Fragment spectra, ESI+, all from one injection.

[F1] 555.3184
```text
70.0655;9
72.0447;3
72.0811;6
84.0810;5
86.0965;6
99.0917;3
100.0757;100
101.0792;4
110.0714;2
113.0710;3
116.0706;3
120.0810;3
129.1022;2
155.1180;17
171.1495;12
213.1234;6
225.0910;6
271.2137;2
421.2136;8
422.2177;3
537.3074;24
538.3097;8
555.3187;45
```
Tentative composition C30H43N4O6+. A better scan would help confirm this. Retention time: 1.9 min.
Peak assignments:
  70.0655 = C4H8N+
  72.0811 = C4H10N+
  84.0810 = C5H10N+
  86.0965 = C5H12N+
  100.0757 = C5H10NO+
  155.1180 = C8H15N2O+
  171.1495 = C9H19N2O+
  213.1234 = C10H17N2O3+
  225.0910 = C15H13O2+
  421.2136 = C25H29N2O4+
  537.3074 = C30H41N4O5+ loss of H2O
  555.3187 = C30H43N4O6+ (precursor)

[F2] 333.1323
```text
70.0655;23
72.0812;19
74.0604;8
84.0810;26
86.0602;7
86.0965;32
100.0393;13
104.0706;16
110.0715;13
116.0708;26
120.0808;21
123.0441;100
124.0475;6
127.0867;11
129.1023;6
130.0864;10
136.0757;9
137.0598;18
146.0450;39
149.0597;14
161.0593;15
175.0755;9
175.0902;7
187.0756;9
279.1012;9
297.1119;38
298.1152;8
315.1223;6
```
Losses from the precursor: 2 H2O to 297.1119. Fragments with one fitting formula: 120.0808 C8H10N+, 116.0708 C5H10NO2+, 104.0706 C4H10NO2+, 100.0393 C4H6NO2+, 86.0965 C5H12N+, 86.0602 C4H8NO+, 84.0810 C5H10N+, 74.0604 C3H8NO+, 72.0812 C4H10N+, 70.0655 C4H8N+. Retention time: 2.0 min.

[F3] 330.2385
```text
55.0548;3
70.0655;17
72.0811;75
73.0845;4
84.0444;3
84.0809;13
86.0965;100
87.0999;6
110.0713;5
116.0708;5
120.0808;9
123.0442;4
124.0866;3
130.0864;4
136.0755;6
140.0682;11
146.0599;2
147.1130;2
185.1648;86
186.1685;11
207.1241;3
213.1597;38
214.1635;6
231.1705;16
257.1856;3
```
Likely formula C16H31N3O4 ([M+H]+, ion C16H32N3O4+). Retention time: 2.0 min.
Peak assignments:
  70.0655 = C4H8N+
  72.0811 = C4H10N+
  84.0809 = C5H10N+
  86.0965 = C5H12N+
  110.0713 = C5H8N3+
  116.0708 = C5H10NO2+
  120.0808 = C8H10N+
  130.0864 = C6H12NO2+
  136.0755 = C8H10NO+
  185.1648 = C10H21N2O+
  213.1597 = C11H21N2O2+
  231.1705 = C11H23N2O3+ loss of C5H9NO
Possible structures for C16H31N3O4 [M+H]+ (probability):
  Leu-Val-Val, CC(C)CC(N)C(=O)NC(C(=O)NC(C(=O)O)C(C)C)C(C)C, p=11%
  Ile-Val-Val, CCC(C)C(N)C(=O)NC(C(=O)NC(C(=O)O)C(C)C)C(C)C, p=5%
  Val-Ile-Val, CCC(C)C(NC(=O)C(N)C(C)C)C(=O)NC(C(=O)O)C(C)C, p=5%
  Val-Leu-Val, CC(C)CC(NC(=O)C(N)C(C)C)C(=O)NC(C(=O)O)C(C)C, p=3%
  none of these, p=76%

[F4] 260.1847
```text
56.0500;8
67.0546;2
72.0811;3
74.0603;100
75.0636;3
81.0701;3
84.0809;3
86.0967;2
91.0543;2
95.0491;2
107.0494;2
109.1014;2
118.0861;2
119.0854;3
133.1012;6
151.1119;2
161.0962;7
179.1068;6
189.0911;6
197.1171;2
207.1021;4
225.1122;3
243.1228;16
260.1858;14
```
Tentative composition C13H26NO4+. Retention time: 2.0 min.
Peak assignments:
  56.0500 = C3H6N+
  74.0603 = C3H8NO+
  133.1012 = C10H13+
  161.0962 = C11H13O+ loss of C2H13NO3
  179.1068 = C11H15O2+ loss of C2H11NO2
  260.1858 = C13H26NO4+ (precursor)

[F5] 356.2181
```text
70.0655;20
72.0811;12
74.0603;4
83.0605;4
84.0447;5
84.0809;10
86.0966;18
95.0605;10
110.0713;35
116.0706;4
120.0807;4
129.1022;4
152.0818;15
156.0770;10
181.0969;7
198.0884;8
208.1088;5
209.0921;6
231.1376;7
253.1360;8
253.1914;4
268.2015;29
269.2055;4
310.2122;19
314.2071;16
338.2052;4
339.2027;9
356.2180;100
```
Tentative composition C17H30N3O5+. Retention time: 1.9 min.
Peak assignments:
  70.0655 = C4H8N+
  72.0811 = C4H10N+
  74.0603 = C3H8NO+
  83.0605 = C4H7N2+
  84.0447 = C4H6NO+
  84.0809 = C5H10N+
  86.0966 = C5H12N+
  95.0605 = C5H7N2+
  110.0713 = C5H8N3+
  116.0706 = C5H10NO2+
  120.0807 = C8H10N+
  129.1022 = C6H13N2O+
  152.0818 = C7H10N3O+
  156.0770 = C6H10N3O2+
  181.0969 = C9H13N2O2+
  198.0884 = C8H12N3O3+
  208.1088 = C10H14N3O2+
  209.0921 = C10H13N2O3+
  231.1376 = C15H19O2+
  253.1914 = C14H25N2O2+
  268.2015 = C14H26N3O2+ loss of C3H4O3
  310.2122 = C16H28N3O3+ loss of CH2O2
  314.2071 = C15H28N3O4+ loss of C2H2O
  338.2052 = C17H28N3O4+ loss of H2O
  356.2180 = C17H30N3O5+ (precursor)
Possible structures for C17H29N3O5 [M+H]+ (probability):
  N(alpha)-acetyl-N(tele)-(1,4-dihydroxynonan-3-yl)-histidine, CCCCCC(O)C(CCO)n1cnc(CC(NC(C)=O)C(=O)O)c1, p=41%
  none of these, p=59%

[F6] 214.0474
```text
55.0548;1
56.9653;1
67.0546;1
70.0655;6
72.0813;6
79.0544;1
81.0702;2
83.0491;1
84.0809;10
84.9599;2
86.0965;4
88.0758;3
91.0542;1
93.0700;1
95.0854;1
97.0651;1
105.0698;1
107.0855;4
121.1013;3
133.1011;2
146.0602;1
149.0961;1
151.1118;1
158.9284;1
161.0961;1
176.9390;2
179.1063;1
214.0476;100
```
Tentative composition C10H9NNaO3+. A better scan would help confirm this. Retention time: 2.0 min.

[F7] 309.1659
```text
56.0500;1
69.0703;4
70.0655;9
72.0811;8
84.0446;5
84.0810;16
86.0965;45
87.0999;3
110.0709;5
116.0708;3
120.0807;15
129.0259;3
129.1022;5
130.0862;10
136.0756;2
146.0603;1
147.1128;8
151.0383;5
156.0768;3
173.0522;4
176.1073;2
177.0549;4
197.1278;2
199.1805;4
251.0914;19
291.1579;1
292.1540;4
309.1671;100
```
Losses from the precursor: C6H10O5 to 147.1128, C6H12O6 to 129.1022. Fragments with one fitting formula: 116.0708 C5H10NO2+, 86.0965 C5H12N+, 84.0810 C5H10N+, 84.0446 C4H6NO+, 72.0811 C4H10N+, 70.0655 C4H8N+, 69.0703 C5H9+. Retention time: 1.9 min.

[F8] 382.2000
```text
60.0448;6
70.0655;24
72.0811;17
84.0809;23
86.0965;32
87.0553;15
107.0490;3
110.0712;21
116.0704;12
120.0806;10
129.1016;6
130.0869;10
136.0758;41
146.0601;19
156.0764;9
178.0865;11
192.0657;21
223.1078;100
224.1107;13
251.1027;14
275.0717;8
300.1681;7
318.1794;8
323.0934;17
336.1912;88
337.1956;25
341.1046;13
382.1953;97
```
[M+H]+ of C18H27N3O6; a weak lead is Ser-Tyr-Ile, CCC(C)C(NC(=O)C(Cc1ccc(O)cc1)NC(=O)C(N)CO)C(=O)O or something close to it. Retention time: 1.9 min.
Peak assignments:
  60.0448 = C2H6NO+
  70.0655 = C4H8N+
  72.0811 = C4H10N+
  84.0809 = C5H10N+
  86.0965 = C5H12N+
  87.0553 = C3H7N2O+
  110.0712 = C5H8N3+
  116.0704 = C5H10NO2+
  120.0806 = C8H10N+
  129.1016 = C6H13N2O+
  130.0869 = C6H12NO2+
  136.0758 = C8H10NO+
  146.0601 = C9H8NO+
  156.0764 = C6H10N3O2+
  178.0865 = C10H12NO2+
  192.0657 = C10H10NO3+
  223.1078 = C11H15N2O3+
  251.1027 = C12H15N2O4+
  336.1912 = C17H26N3O4+ loss of CH2O2
  382.1953 = C18H28N3O6+ (precursor)

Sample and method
Species: Mus musculus
Mass spectrometer: Q Exactive
Preparation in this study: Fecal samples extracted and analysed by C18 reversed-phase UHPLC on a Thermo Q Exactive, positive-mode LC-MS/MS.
Latitude and longitude as deposited: 42.06 N, 87.67 W
Medium: regular chow diet
Strain: C57BL/6N
Method: C18 RP UHPLC, Q Exactive, positive mode
Time: day 4 of sleep disruption
Material: feces
Treatment: control (no sleep disruption)
Dataset: ONR MouseStudy
Accession: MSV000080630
